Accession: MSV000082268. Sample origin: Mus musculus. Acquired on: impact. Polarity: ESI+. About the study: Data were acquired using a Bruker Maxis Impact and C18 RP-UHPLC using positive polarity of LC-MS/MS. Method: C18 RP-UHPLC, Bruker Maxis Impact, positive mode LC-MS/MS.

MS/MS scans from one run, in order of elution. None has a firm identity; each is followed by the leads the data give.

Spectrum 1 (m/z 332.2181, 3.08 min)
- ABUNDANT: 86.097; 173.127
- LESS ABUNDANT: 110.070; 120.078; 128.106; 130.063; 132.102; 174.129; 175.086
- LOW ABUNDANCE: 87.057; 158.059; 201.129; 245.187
Composition C15H30N3O5+; not identified further. This scan alone may not settle the call.

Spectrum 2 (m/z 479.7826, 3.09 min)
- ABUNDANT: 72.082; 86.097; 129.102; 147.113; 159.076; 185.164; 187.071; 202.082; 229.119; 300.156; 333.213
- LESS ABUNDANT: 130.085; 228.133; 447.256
Fragments with one fitting formula: 159.076 C6H11N2O3+, 147.113 C6H15N2O2+, 129.102 C6H13N2O+, 86.097 C5H12N+.

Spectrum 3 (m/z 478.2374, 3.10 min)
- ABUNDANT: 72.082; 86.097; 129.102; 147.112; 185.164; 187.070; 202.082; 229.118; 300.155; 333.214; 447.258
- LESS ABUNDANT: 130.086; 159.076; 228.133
Fragments with one fitting formula: 159.076 C6H11N2O3+, 147.112 C6H15N2O2+, 86.097 C5H12N+.

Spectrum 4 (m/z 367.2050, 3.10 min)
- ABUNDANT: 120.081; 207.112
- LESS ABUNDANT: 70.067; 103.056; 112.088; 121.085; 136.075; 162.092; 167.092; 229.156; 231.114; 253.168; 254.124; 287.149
Tentative composition C18H28N3O5+. What was isolated is the M+1 isotope of that ion. Confidence 0.64.

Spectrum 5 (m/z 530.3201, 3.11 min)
- ABUNDANT: 86.097 [C5H12N+]; 129.102 [C6H13N2O+]; 136.076 [C8H10NO+]; 185.164 [C10H21N2O+]; 213.086 [C9H13N2O4+]; 213.160 [C11H21N2O2+]; 215.138 [C10H19N2O3+]; 261.155 [C10H21N4O4+]; 314.135 [C13H20N3O6+]; 326.170 [C15H24N3O5+]; 375.195; 424.221 [C21H32N2O7+•]
- LESS ABUNDANT: 171.113 [C8H15N2O2+]; 185.093
C24H44N5O8+; most likely C24H43N5O8 as [M+H]+. No structure assigned. This scan alone may not settle the call. Confidence 0.87.

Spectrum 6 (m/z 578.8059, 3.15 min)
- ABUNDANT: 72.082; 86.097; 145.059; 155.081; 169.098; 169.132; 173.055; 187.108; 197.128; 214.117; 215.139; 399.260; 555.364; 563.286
Fragments with one fitting formula: 173.055 C6H9N2O4+, 86.097 C5H12N+. Commonly read as 86.097 (leucine or isoleucine immonium), though other structures fit.

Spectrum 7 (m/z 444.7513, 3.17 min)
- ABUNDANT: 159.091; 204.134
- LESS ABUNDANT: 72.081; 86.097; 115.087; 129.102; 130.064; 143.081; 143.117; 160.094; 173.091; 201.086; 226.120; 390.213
Fragments with one fitting formula: 173.091 C7H13N2O3+, 159.091 C10H11N2+, 143.081 C6H11N2O2+, 130.064 C9H8N+, 115.087 C5H11N2O+, 86.097 C5H12N+, 72.081 C4H10N+. Commonly read as 159.091 (tryptophan immonium), 86.097 (leucine or isoleucine immonium), though other structures fit.

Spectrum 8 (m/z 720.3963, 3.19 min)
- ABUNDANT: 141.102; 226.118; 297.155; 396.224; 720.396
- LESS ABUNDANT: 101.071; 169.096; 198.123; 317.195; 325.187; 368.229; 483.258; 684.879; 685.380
Fragments with one fitting formula: 141.102 C7H13N2O+, 101.071 C4H9N2O+.

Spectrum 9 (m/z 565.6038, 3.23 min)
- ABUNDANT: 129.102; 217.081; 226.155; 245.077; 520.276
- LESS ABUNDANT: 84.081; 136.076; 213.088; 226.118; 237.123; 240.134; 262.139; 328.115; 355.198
Fragments with one fitting formula: 136.076 C8H10NO+, 129.102 C6H13N2O+, 84.081 C5H10N+. Commonly read as 136.076 (tyrosine immonium), 84.081 (lysine or pipecolate immonium), though other structures fit.

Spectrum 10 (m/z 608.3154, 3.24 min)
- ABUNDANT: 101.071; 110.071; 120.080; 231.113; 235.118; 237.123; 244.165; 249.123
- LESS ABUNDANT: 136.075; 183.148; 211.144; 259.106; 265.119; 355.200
Fragments with one fitting formula: 120.080 C8H10N+, 101.071 C4H9N2O+. Commonly read as 120.080 (phenylalanine immonium), though other structures fit.

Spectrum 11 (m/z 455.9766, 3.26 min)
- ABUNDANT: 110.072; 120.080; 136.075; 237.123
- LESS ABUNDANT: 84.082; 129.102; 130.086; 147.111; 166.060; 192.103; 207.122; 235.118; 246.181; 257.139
Fragments with one fitting formula: 130.086 C6H12NO2+, 120.080 C8H10N+. Commonly read as 120.080 (phenylalanine immonium), though other structures fit.

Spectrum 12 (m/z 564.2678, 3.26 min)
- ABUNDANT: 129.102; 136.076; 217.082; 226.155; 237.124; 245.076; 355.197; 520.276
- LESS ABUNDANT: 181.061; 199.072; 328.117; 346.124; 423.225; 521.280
Precursor loses CO2 to 520.276. Fragments with one fitting formula: 136.076 C8H10NO+, 129.102 C6H13N2O+. Commonly read as 136.076 (tyrosine immonium), though other structures fit.

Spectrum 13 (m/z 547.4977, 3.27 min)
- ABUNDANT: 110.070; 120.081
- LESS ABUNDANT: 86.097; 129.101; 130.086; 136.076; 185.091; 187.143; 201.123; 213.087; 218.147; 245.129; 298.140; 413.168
Fragments with one fitting formula: 120.081 C8H10N+, 110.070 C5H8N3+, 86.097 C5H12N+. Commonly read as 120.081 (phenylalanine immonium), 110.070 (histidine immonium), 86.097 (leucine or isoleucine immonium), though other structures fit.

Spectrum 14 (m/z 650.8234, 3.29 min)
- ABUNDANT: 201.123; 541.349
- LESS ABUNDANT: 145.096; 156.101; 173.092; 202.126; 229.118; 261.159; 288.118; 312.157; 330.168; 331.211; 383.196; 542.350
Fragments with one fitting formula: 173.092 C7H13N2O3+, 145.096 C6H13N2O2+.

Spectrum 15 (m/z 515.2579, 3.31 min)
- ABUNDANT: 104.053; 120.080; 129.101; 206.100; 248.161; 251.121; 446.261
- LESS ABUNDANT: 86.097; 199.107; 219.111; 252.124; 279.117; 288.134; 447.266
Fragments with one fitting formula: 120.080 C8H10N+, 86.097 C5H12N+. Commonly read as 120.080 (phenylalanine immonium), 86.097 (leucine or isoleucine immonium), though other structures fit.

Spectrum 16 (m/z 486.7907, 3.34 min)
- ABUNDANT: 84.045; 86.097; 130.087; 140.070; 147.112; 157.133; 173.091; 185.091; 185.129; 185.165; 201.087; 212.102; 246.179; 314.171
Fragments with one fitting formula: 173.091 C7H13N2O3+, 147.112 C6H15N2O2+, 130.087 C6H12NO2+, 86.097 C5H12N+. Commonly read as 86.097 (leucine or isoleucine immonium), though other structures fit.

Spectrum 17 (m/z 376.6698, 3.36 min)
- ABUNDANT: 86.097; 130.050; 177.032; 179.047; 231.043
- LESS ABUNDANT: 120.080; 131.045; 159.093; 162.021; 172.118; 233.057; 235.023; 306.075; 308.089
Fragments with one fitting formula: 130.050 C5H8NO3+, 120.080 C8H10N+, 86.097 C5H12N+. Commonly read as 120.080 (phenylalanine immonium), 86.097 (leucine or isoleucine immonium), though other structures fit.

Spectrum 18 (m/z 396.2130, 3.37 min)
- ABUNDANT: 86.097; 110.070; 132.102 [C6H14NO2+]; 136.075 [C8H10NO+]; 213.086 [C9H13N2O4+]; 235.120 [C13H17NO3+•]; 249.147; 266.171 [C10H24N3O5+]; 277.142; 294.168 [C16H24NO4+]
- LESS ABUNDANT: 112.086 [C5H10N3+]; 217.108 [C13H15NO2+•]; 321.161; 369.670
Tentative composition C19H30N3O6+. Confidence 0.67.

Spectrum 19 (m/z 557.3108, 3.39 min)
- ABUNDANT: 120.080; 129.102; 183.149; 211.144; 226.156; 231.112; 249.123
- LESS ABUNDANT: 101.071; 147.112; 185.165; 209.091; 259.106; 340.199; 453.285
Fragments with one fitting formula: 147.112 C6H15N2O2+, 120.080 C8H10N+, 101.071 C4H9N2O+. Commonly read as 120.080 (phenylalanine immonium), though other structures fit.

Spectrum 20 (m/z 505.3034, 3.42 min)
- ABUNDANT: 136.075 [C8H10NO+]; 229.155 [C11H21N2O3+]
- LESS ABUNDANT: 70.066; 86.097 [C5H12N+]; 183.149 [C10H19N2O+]; 230.158; 249.160 [C14H21N2O2+]
- LOW ABUNDANCE: 137.079
[M+H]+ of C26H40N4O6; a weak lead is CCC(C)C(NC(=O)C1CCCN1C(=O)C(NC(=O)C(N)Cc1ccc(O)cc1)C(C)CC)C(=O)O or something close to it. Confidence 0.53.

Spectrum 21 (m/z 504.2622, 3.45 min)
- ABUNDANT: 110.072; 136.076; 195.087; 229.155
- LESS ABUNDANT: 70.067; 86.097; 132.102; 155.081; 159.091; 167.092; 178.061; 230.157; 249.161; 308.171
Fragments with one fitting formula: 159.091 C10H11N2+, 136.076 C8H10NO+. Commonly read as 136.076 (tyrosine immonium), though other structures fit.

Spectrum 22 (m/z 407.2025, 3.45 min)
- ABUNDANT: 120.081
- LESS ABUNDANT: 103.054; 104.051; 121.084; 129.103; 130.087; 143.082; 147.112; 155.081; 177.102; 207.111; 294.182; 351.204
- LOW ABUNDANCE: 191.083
Fragments with one fitting formula: 147.112 C6H15N2O2+, 120.081 C8H10N+, 103.054 C8H7+. Commonly read as 120.081 (phenylalanine immonium), though other structures fit.

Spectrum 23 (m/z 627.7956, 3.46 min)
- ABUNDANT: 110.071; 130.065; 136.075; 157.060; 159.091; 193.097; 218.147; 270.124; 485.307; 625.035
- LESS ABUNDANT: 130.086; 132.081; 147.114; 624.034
Fragments with one fitting formula: 159.091 C10H11N2+, 157.060 C6H9N2O3+, 132.081 C9H10N+, 130.086 C6H12NO2+, 130.065 C9H8N+. Commonly read as 159.091 (tryptophan immonium), 130.065 (indole methylene), though other structures fit.

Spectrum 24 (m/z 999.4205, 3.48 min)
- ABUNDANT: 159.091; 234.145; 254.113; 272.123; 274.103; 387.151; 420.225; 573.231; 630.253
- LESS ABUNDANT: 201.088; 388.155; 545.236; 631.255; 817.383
Fragments with one fitting formula: 159.091 C10H11N2+. Commonly read as 159.091 (tryptophan immonium), though other structures fit.

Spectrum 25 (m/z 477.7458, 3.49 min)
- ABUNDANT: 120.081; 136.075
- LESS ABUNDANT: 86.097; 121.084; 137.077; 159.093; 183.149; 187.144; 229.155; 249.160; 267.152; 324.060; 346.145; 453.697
Fragments with one fitting formula: 120.081 C8H10N+, 86.097 C5H12N+. Commonly read as 120.081 (phenylalanine immonium), 86.097 (leucine or isoleucine immonium), though other structures fit.

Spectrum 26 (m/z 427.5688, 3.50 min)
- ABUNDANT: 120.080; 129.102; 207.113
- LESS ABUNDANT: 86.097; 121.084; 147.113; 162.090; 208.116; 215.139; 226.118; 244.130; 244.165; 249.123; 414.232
Fragments with one fitting formula: 120.080 C8H10N+, 86.097 C5H12N+. Commonly read as 120.080 (phenylalanine immonium), though other structures fit.

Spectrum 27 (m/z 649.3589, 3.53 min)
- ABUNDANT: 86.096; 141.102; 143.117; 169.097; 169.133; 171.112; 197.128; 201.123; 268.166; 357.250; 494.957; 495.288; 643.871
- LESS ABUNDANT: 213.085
Fragments with one fitting formula: 141.102 C7H13N2O+, 86.096 C5H12N+. Commonly read as 86.096 (leucine or isoleucine immonium), though other structures fit.

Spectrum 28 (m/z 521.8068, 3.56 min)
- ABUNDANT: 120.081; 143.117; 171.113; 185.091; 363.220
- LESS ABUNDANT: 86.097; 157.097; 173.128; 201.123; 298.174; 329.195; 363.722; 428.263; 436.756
Fragments with one fitting formula: 120.081 C8H10N+, 86.097 C5H12N+. Commonly read as 120.081 (phenylalanine immonium), 86.097 (leucine or isoleucine immonium), though other structures fit.

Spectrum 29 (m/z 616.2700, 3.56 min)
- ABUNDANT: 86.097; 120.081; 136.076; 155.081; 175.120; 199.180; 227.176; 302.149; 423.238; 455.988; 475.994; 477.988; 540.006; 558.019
Fragments with one fitting formula: 136.076 C8H10NO+, 120.081 C8H10N+. Commonly read as 136.076 (tyrosine immonium), 120.081 (phenylalanine immonium), though other structures fit.
